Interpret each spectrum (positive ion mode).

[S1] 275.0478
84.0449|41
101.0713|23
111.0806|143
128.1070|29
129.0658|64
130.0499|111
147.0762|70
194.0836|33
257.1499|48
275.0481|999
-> Composition C13H11N2O3S+; not identified further. Retention time: 2.9 min.

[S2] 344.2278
87.0446|999 C4H7O2+
89.0602|135 C4H9O2+
131.0703|70 C6H11O3+
133.0859|76 C6H13O3+
157.0857|29
175.0964|263 C8H15O4+
263.1495|59 C12H23O6+
291.1225|20
309.1324|29
327.2014|19
-> [M+NH4]+ of C14H30O8; best candidate, uncertain: heptaethylene glycol, OCCOCCOCCOCCOCCOCCOCCO. Estimated probability 0.56. Retention time: 3.9 min.
Ranked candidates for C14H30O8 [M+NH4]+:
  heptaethylene glycol, OCCOCCOCCOCCOCCOCCOCCO: 0.56
  other: 0.44

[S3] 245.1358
86.0969|266 C5H12N+
89.0600|9
91.0547|6
93.0705|6
99.0081|8
132.1020|8
157.0492|10
199.1819|7
227.0818|10
245.1353|999 precursor
-> Best ion formula, uncertain: C8H17N6O3+. A better scan would help confirm this. Estimated probability 0.69. Retention time: 3.2 min.
Ranked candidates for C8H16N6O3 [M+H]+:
  COCNc1nc(NCO)nc(NCOC)n1: 0.25
  COCN(COC)c1nc(N)nc(NCO)n1: 0.11
  other: 0.64

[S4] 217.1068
83.0497|160 C5H7O+
89.0602|66 C4H9O2+
101.0601|107 C5H9O2+
111.0443|455 C6H7O2+
129.0547|187 C6H9O3+
144.0807|999
155.0702|825 C8H11O3+
173.0808|643 C8H13O4+
199.0965|80 C10H15O4+
217.1061|553 precursor
-> Best ion formula, uncertain: C10H17O5+. Estimated probability 0.61. Retention time: 3.5 min.

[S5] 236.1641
91.0547|421 C7H7+
101.0600|43 C5H9O2+
136.1121|26 C9H14N+
144.1019|119 C7H14NO2+
148.0753|15
189.9995|23
190.1219|35
208.1323|17
218.1168|69
236.1635|999 precursor
-> Ion C14H22NO2+, likely [M+H]+ of C14H21NO2; structure open. Estimated probability 0.71. Retention time: 2.9 min.
Ranked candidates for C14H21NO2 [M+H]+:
  5-(1-phenylpropan-2-ylamino)pentanoic acid, CC(Cc1ccccc1)NCCCCC(=O)O: 0.16
  3-methyl-2-(1-phenylpropan-2-ylamino)butanoic acid, CC(Cc1ccccc1)NC(C(=O)O)C(C)C: 0.04
  other: 0.80

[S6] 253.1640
89.0602|790 C4H9O2+
103.0757|999 C5H11O2+
133.0860|346 C6H13O3+
147.1015|159 C7H15O3+
177.1123|36
209.1385|24
218.1107|32
235.1066|33
235.1473|59
236.1277|25
-> Tentatively 2,5,8,11,14-Pentaoxahexadecan-16-ol, COCCOCCOCCOCCOCCO or a related isomer (C11H24O6, [M+H]+). Estimated probability 0.55. Retention time: 3.2 min.
Ranked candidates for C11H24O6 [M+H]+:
  2,5,8,11,14-Pentaoxahexadecan-16-ol, COCCOCCOCCOCCOCCO: 0.21
  other: 0.79

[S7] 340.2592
96.0811|230 C6H10N+
113.1075|111 C6H13N2+
114.0915|245 C6H12NO+
189.1273|126
207.1378|68 C13H19O2+
209.1646|532 C12H21N2O+
227.1751|214 C12H23N2O2+
305.1052|110
322.2484|999
340.2587|844 precursor
-> Composition C18H34N3O3+; not identified further. Estimated probability 0.98. Retention time: 3.7 min.

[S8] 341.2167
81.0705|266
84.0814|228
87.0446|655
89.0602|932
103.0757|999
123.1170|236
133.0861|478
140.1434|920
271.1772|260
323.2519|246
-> Small ions: 140.1434 C9H18N+, 133.0861 C6H13O3+, 123.1170 C9H15+, 103.0757 C5H11O2+, 89.0602 C4H9O2+, 87.0446 C4H7O2+, 84.0814 C5H10N+, 81.0705 C6H9+. Retention time: 3.9 min.

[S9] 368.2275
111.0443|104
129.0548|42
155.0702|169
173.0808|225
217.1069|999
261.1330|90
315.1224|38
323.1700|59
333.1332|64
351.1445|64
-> Composition C16H34NO8+; not identified further. Much of the strong signal is not assigned to this ion. Retention time: 4.1 min.

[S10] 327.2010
87.0446|53 C4H7O2+
89.0603|999 C4H9O2+
133.0860|483 C6H13O3+
140.1434|55
177.1124|85 C8H17O4+
264.1240|51
292.1201|66
309.1410|105
310.1276|114
327.2048|144 precursor
-> Tentatively heptaethylene glycol, OCCOCCOCCOCCOCCOCCOCCO or a related isomer (C14H30O8, [M+H]+). Estimated probability 0.66. Retention time: 3.5 min.
Ranked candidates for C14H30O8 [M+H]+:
  heptaethylene glycol, OCCOCCOCCOCCOCCOCCOCCO: 0.13
  other: 0.87

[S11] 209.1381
84.9602|132
89.0602|650 C4H9O2+
103.0757|999 C5H11O2+ (piece *CCOCCOC)
121.1013|49
133.0859|224 C6H13O3+
147.1015|48 C7H15O3+ (piece *CCOCCOCCOC)
149.0959|50
164.1068|254
191.1183|87
192.1015|142
-> [M+H]+ of C9H20O5, probably COCCOCCOCCOCCO. Estimated probability 0.79. Retention time: 2.9 min.
Ranked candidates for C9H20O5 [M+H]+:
  COCCOCCOCCOCCO: 0.79
  other: 0.21

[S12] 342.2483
87.0446|297 C4H7O2+
89.0602|971 C4H9O2+
103.0758|439 C5H11O2+
133.0860|825 C6H13O3+
147.1016|166 C7H15O3+
177.1125|156 C8H17O4+
239.1489|999 C10H23O6+
297.1907|588 C13H29O7+
307.1186|209
325.1285|214
-> Ion C15H36NO7+, likely [M+NH4]+ of C15H32O7; structure open. Estimated probability 0.77. Retention time: 3.6 min.

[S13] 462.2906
87.0446|108 C4H7O2+
89.0602|999 C4H9O2+
101.0601|170 C5H9O2+
133.0859|835 C6H13O3+
145.0859|203 C7H13O3+
177.1121|148 C8H17O4+
189.1120|44 C9H17O4+
195.1228|62 C8H19O5+
239.1486|55 C10H23O6+
445.2639|249 C19H41O11+
-> Tentatively OCCOCCOCCOCCOCCOCCOCCOCCOCCOCO or a related isomer (C19H40O11, [M+NH4]+). Estimated probability 0.51. Retention time: 3.6 min.
Ranked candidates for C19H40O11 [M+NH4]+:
  OCCOCCOCCOCCOCCOCCOCCOCCOCC(O)CO (in silico): 0.08
  OCCOCCOCCOCCOCCOCCOCCOCCOCCOCO: 0.03
  other: 0.89

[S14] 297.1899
87.0446|146 C4H7O2+
89.0602|999 C4H9O2+
103.0394|260 C4H7O3+
103.0757|646 C5H11O2+
104.0428|116
133.0860|422 C6H13O3+
147.1016|126 C7H15O3+
152.1068|102
163.1062|101
229.1543|93
-> [M+H]+ of C13H28O7; best candidate, uncertain: hexaethylene glycol monomethyl ether, COCCOCCOCCOCCOCCOCCO. Estimated probability 0.51. Retention time: 3.6 min.
Ranked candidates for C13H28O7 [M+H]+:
  hexaethylene glycol monomethyl ether, COCCOCCOCCOCCOCCOCCO: 0.51
  other: 0.49

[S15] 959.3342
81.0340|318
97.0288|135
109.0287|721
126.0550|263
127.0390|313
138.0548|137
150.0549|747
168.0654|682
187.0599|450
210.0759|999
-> Small ions: 168.0654 C8H10NO3+, 150.0549 C8H8NO2+, 138.0548 C7H8NO2+, 127.0390 C6H7O3+, 126.0550 C6H8NO2+, 109.0287 C6H5O2+, 97.0288 C5H5O2+, 81.0340 C5H5O+. Retention time: 3.7 min.

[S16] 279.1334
111.0443|458 C6H7O2+
147.0916|999 C9H11N2+
191.0700|214 C11H11O3+
203.1176|83 C12H15N2O+
219.0652|646 C12H11O4+
221.0443|302
247.1077|182 C13H15N2O3+
261.0758|204
261.1233|115 C14H17N2O3+
279.1336|381 precursor
-> [M+H]+ of C14H18N2O4; best candidate, uncertain: alpha-ribazole, Cc1cc2ncn(C3OC(CO)C(O)C3O)c2cc1C. Estimated probability 0.66. Retention time: 3.2 min.
Ranked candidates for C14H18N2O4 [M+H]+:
  alpha-ribazole, Cc1cc2ncn(C3OC(CO)C(O)C3O)c2cc1C: 0.66
  other: 0.34

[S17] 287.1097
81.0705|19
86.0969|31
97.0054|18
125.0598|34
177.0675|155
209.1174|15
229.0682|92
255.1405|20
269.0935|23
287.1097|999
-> Small ions: 125.0598 C7H9O2+, 86.0969 C5H12N+, 81.0705 C6H9+. Retention time: 3.5 min.

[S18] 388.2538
87.0445|284 C4H7O2+
89.0602|999 C4H9O2+ (piece *CCOCCO)
104.1075|31
131.0702|80 C6H11O3+
133.0859|685 C6H13O3+ (piece *CCOCCOCCO)
175.0965|39
177.1120|176 C8H17O4+ (piece *CCOCCOCCOCCO)
219.1220|39
327.2011|35
371.2280|203 C16H35O9+
-> [M+NH4]+ of C16H34O9, probably Octaethylene glycol, OCCOCCOCCOCCOCCOCCOCCOCCO. Likely class: Organooxygen compounds. Estimated probability 0.73. Retention time: 3.1 min.
Ranked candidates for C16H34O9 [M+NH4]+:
  Octaethylene glycol, OCCOCCOCCOCCOCCOCCOCCOCCO: 0.73
  other: 0.27

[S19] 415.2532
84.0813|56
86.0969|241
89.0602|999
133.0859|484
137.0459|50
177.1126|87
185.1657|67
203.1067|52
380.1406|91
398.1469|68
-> Small ions: 137.0459 C5H5N4O+, 133.0859 C6H13O3+, 89.0602 C4H9O2+, 86.0969 C5H12N+, 84.0813 C5H10N+. Retention time: 4.0 min.

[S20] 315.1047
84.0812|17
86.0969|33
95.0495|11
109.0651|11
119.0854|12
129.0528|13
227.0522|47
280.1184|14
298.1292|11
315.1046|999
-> Small ions: 119.0854 C9H11+, 109.0651 C7H9O+, 95.0495 C6H7O+, 86.0969 C5H12N+, 84.0812 C5H10N+. Retention time: 3.2 min.

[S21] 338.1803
86.0969|205 C5H12N+
89.0602|999 C4H9O2+
100.0761|309 C5H10NO+
120.0808|499 C8H10N+
145.0970|597
166.0862|373 C9H12NO2+
173.0924|370
187.0603|234
293.1213|187
321.1432|242
-> Ion C14H28NO8+, likely [M+H]+ of C14H27NO8; structure open. A better scan would help confirm this. Estimated probability 0.82. Retention time: 3.0 min.

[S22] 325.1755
101.0425|14
171.0898|14
251.1390|284 C13H19N2O3+
266.1624|227 C14H22N2O3+•
279.1337|17 C14H19N2O4+
295.1286|21 C14H19N2O5+
307.1277|27
307.1639|15
310.1521|172 C15H22N2O5+•
325.1762|999 precursor
-> Ion C16H25N2O5+, likely [M+H]+ of C16H24N2O5; structure open. A better scan would help confirm this. Estimated probability 0.80. Retention time: 3.5 min.
Ranked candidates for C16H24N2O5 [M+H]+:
  COC1=C(NC2=CCCCC2)CC(O)(CO)CC1=NCC(=O)O (in silico): 0.12
  other: 0.88

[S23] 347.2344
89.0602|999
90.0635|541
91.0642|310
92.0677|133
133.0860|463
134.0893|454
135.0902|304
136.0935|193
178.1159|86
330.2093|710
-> Neutral losses: NH3 to 330.2093. Small ions: 133.0860 C6H13O3+, 89.0602 C4H9O2+. Retention time: 3.2 min.

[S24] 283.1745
89.0602|999 C4H9O2+ (piece *CCOCCO)
133.0860|478 C6H13O3+ (piece *CCOCCOCCO)
163.1115|88 C11H15O+
177.1126|66 C8H17O4+ (piece *CCOCCOCCOCCO)
223.1474|93
238.1082|51
248.0926|46
265.1176|80
265.1546|96
283.1762|106 precursor
-> [M+H]+ of C12H26O7, probably Hexaethylene glycol, OCCOCCOCCOCCOCCOCCO. Estimated probability 0.78. Retention time: 3.2 min.
Ranked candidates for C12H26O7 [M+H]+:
  Hexaethylene glycol, OCCOCCOCCOCCOCCOCCO: 0.78
  other: 0.22

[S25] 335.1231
79.0549|74 C6H7+
81.0705|63 C6H9+
97.0652|240 C6H9O+
125.0598|734 C7H9O2+
142.0862|999 C7H12NO2+
176.0343|83 C9H6NO3+
194.0448|109 C9H8NO4+
215.1270|91
216.1312|243
317.1464|115
-> Best ion formula, uncertain: C16H19N2O6+. Estimated probability 0.80. Retention time: 4.1 min.

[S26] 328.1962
87.0446|56 C4H7O2+
89.0602|298 C4H9O2+ (piece *CCOCCO)
103.0393|101 C4H7O3+
103.0757|112 C5H11O2+
117.0548|999 C5H9O3+
133.0860|186 C6H13O3+ (piece *CCOCCOCCO)
161.0808|70 C7H13O4+
169.1335|72
177.1120|53 C8H17O4+ (piece *CCOCCOCCOCCO)
311.1711|131 C13H27O8+
-> [M+NH4]+ of C13H26O8, probably COC(=O)COCCOCCOCCOCCOCCO. Likely class: Carboxylic acids and derivatives. Estimated probability 0.72. Retention time: 3.7 min.
Ranked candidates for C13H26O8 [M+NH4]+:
  COC(=O)COCCOCCOCCOCCOCCO: 0.72
  other: 0.28

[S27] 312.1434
89.0602|144 C4H9O2+
95.0859|193 C7H11+
101.0600|697 C5H9O2+
133.0859|145 C6H13O3+
161.0959|253 C11H13O+
193.1223|210 C12H17O2+
220.1329|208 C13H18NO2+
248.1278|289 C14H18NO3+
266.1385|936 C14H20NO4+
312.1435|999 precursor
-> Tentatively Domoic acid, CC(=CC=CC(C)C(=O)O)C1CNC(C(=O)O)C1CC(=O)O or a related isomer (C15H21NO6, [M+H]+). Estimated probability 0.55. Retention time: 3.3 min.
Ranked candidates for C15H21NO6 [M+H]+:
  Domoic acid, CC(=CC=CC(C)C(=O)O)C1CNC(C(=O)O)C1CC(=O)O: 0.10
  other: 0.90

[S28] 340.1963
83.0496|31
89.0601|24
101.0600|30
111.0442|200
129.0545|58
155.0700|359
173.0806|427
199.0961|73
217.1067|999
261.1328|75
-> Ion C14H30NO8+, likely [M+NH4]+ of C14H26O8; structure open. Much of the strong signal is not assigned to this ion. Retention time: 4.1 min.

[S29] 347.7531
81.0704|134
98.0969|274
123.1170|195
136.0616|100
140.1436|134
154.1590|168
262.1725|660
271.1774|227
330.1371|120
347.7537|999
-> Small ions: 140.1436 C9H18N+, 136.0616 C5H6N5+, 123.1170 C9H15+, 98.0969 C6H12N+, 81.0704 C6H9+. Retention time: 3.8 min.

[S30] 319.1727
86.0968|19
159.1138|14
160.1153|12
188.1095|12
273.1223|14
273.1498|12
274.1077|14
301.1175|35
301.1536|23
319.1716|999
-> Small ions: 86.0968 C5H12N+. Retention time: 3.5 min.

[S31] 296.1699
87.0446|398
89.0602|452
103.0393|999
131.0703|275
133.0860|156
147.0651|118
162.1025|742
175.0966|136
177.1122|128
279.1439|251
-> Neutral losses: NH3 to 279.1439. Small ions: 162.1025 C9H12N3+, 133.0860 C6H13O3+, 131.0703 C6H11O3+, 103.0393 C4H7O3+, 89.0602 C4H9O2+, 87.0446 C4H7O2+. Retention time: 3.5 min.

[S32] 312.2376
75.0447|218 C3H7O2+
101.0601|280 C5H9O2+
115.0756|299 C6H11O2+
133.0860|406 C6H13O3+
161.0964|247 C11H13O+
191.1280|240
193.1225|207
248.1278|317
266.1384|999
267.1798|470 C12H27O6+
-> Ion C14H34NO6+, likely [M+NH4]+ of C14H30O6; structure open. A better scan would help confirm this. Estimated probability 0.76. Retention time: 3.3 min.

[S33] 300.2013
87.0446|999 C4H7O2+
89.0602|61 C4H9O2+
131.0703|183 C6H11O3+
133.0860|34
177.1120|11
219.1225|214 C10H19O5+
237.1330|57 C10H21O6+
265.1063|10
283.1758|16
-> Tentatively Hexaethylene glycol, OCCOCCOCCOCCOCCOCCO or a related isomer (C12H26O7, [M+NH4]+). Estimated probability 0.61. Retention time: 3.6 min.
Ranked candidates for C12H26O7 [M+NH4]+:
  Hexaethylene glycol, OCCOCCOCCOCCOCCOCCO: 0.37
  other: 0.63

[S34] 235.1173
83.0497|155 C5H7O+
89.0602|69 C4H9O2+
101.0600|335 C5H9O2+
111.0443|550 C6H7O2+
129.0546|282 C6H9O3+
147.0651|85 C6H11O4+
155.0701|616 C8H11O3+
173.0807|999 C8H13O4+
199.0963|70 C10H15O4+
217.1069|514 C10H17O5+
-> [M+H]+ of C10H18O6; best candidate, uncertain: 6-[2-(2-hydroxyethoxy)ethoxy]-6-oxohexanoic acid, O=C(O)CCCCC(=O)OCCOCCO. Likely class: Hydroxy acids and derivatives. Estimated probability 0.53. Retention time: 3.4 min.
Ranked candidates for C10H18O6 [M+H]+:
  6-[2-(2-hydroxyethoxy)ethoxy]-6-oxohexanoic acid, O=C(O)CCCCC(=O)OCCOCCO: 0.53
  bis(2-hydroxyethyl) hexanedioate, O=C(CCCCC(=O)OCCO)OCCO: 0.18
  other: 0.29

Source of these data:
Source given for the study: environmental samples
MS platform: Q Exactive
Preparation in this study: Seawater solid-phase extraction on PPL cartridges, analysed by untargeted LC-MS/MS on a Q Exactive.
Study design: Coastal seawater samples from Algoa Bay, South Africa, collected in 2019, were extracted and profiled by untargeted LC-MS/MS to characterise dissolved organic matter. Runs include DOM samples, Green and Salty sample groups, blanks and pooled QCs.
Material: coastal sea water DOM
Extract: PPL solid-phase extraction
Study: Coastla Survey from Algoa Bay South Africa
